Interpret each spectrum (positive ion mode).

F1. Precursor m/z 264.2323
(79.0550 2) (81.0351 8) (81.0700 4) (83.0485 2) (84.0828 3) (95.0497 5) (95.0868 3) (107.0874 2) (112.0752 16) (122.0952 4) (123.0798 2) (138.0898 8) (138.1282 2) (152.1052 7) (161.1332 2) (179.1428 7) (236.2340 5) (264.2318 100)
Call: A weak lead: FA 12:2 amide of piperidine, C17H29NO, [M+H]+. This scan alone may not settle the call. Estimated probability 0.59. tR 475 s.
Fragment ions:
m/z 79.0550 C6H7+
m/z 81.0700 C6H9+
m/z 83.0485 C5H7O+
m/z 95.0497 C6H7O+
m/z 112.0752 C6H10NO+
m/z 123.0798 C8H11O+
m/z 138.1282 C9H16N+
m/z 161.1332 C12H17+
m/z 179.1428 C12H19O+ (loss of C5H11N)
m/z 264.2318 C17H30NO+ precursor

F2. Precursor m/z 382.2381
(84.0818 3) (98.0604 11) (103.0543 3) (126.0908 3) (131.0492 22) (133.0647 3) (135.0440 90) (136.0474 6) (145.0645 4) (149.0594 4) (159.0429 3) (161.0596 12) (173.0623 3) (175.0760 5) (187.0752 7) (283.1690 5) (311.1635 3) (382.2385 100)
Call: Tentatively O=C(C=CC=CCCCCCCC=Cc1ccc2c(c1)OCO2)N1CCCC1 or a related isomer (C24H31NO3, [M+H]+). Estimated probability 0.60. tR 476 s.
Chance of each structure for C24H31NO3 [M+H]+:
60% O=C(C=CC=CCCCCCCC=Cc1ccc2c(c1)OCO2)N1CCCC1
3% CC(C)CNC(=O)C=CC=CCCCCC=CC=Cc1ccc2c(c1)OCO2 (in silico)
37% none of these
Fragment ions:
m/z 98.0604 C5H8NO+
m/z 131.0492 C9H7O+
m/z 135.0440 C8H7O2+
m/z 149.0594 C9H9O2+
m/z 161.0596 C10H9O2+
m/z 175.0760 C11H11O2+
m/z 187.0752 C12H11O2+
m/z 283.1690 C19H23O2+ (loss of C5H9NO)
m/z 382.2385 C24H32NO3+ precursor

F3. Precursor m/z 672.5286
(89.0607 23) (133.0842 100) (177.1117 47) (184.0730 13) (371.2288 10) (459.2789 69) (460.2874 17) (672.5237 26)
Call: Tentative composition C34H74NO11+. tR 506 s.

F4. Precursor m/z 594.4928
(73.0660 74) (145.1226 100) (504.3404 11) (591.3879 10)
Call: Tentative composition C32H68NO8+. Estimated probability 0.84. tR 522 s.
Fragment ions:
m/z 145.1226 C8H17O2+

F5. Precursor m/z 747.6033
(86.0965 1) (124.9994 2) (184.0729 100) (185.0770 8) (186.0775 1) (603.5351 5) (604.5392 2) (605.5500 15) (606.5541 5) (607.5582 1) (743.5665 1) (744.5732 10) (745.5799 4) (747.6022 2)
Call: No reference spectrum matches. Tentative formulas, best first: C41H84N2O7P+ 0.17. tR 582 s.

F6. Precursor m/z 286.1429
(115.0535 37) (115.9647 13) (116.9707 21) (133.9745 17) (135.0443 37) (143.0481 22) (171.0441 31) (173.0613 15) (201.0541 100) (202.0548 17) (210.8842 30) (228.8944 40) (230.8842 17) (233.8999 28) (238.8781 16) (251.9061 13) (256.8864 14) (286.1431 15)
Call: The ion is C17H20NO3+. tR 662 s.

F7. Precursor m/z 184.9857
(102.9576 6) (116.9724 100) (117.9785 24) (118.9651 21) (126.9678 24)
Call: Likely inorganic or metal-containing ion. Estimated probability 0.80. tR 672 s.

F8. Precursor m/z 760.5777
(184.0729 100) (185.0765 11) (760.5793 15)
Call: A weak lead: PC 34:2, C42H80NO8P, [M+H]+. What was isolated is the M+2 isotope of that ion. Estimated probability 0.66. tR 773 s.

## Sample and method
Source given for the study: food metagenome
MS platform: maXis
Preparation in this study: Standard ethanol extraction; C18 reversed-phase UHPLC; Bruker maXis Impact Q-TOF, positive polarity data-dependent MS/MS.
Treatment: raw
Extract: ethanol
Method: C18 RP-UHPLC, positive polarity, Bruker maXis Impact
Material: marinated chicken breast, foster farms
Title: GFOP - Food - Plate5 meat
